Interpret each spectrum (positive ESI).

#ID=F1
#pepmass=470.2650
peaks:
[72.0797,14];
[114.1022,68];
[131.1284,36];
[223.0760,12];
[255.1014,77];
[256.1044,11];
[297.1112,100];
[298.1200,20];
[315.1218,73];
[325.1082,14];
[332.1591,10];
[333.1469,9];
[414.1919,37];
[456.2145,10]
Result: Likely formula C21H35N5O7 ([M+H]+, ion C21H36N5O7+). A better scan would help confirm this. Elutes at 3.3 min.
Ranked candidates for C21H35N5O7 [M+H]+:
  CC(C)CC(NC(=O)C(CCC(N)=O)NC(=O)C(NC(=O)C1CCC(=O)N1)C(C)C)C(=O)O (in silico): 6%
  CCC(C)C(NC(=O)C(CCC(N)=O)NC(=O)C(NC(=O)C1CCC(=O)N1)C(C)C)C(=O)O (in silico): 6%
  other: 88%
Peaks:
  m/z 72.0797 C4H10N+
  m/z 114.1022 C5H12N3+
  m/z 131.1284 C5H15N4+
  m/z 255.1014 C16H15O3+
  m/z 297.1112 C18H17O4+
  m/z 298.1200 C18H18O4+•
  m/z 315.1218 C18H19O5+

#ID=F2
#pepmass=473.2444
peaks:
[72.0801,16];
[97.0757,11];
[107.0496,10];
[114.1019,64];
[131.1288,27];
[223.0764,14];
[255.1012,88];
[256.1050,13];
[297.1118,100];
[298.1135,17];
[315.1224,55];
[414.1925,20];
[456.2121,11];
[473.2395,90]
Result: Mass differences fit NH3 to 456.2121. By mass alone: 131.1288 C5H15N4+, 114.1019 C5H12N3+, 97.0757 C5H9N2+, 72.0801 C4H10N+. No formula scored well. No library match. Elutes at 3.4 min.

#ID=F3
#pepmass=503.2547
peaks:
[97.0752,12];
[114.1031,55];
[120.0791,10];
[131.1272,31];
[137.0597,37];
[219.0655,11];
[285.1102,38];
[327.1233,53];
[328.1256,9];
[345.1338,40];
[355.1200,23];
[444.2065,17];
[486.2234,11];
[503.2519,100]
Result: By mass alone: 137.0597 C8H9O2+, 97.0752 C5H9N2+. Candidate ion formulas, none certain: C25H35N4O7+ (score 0.26, explains 78%). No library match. Elutes at 3.4 min.

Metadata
Organism: Homo sapiens
Instrument: maXis
Preparation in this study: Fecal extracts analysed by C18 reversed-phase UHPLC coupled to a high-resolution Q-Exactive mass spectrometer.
Material: feces
Clinical group: Crohn's disease
Data set: IBD Severity Part 2 Human Samples
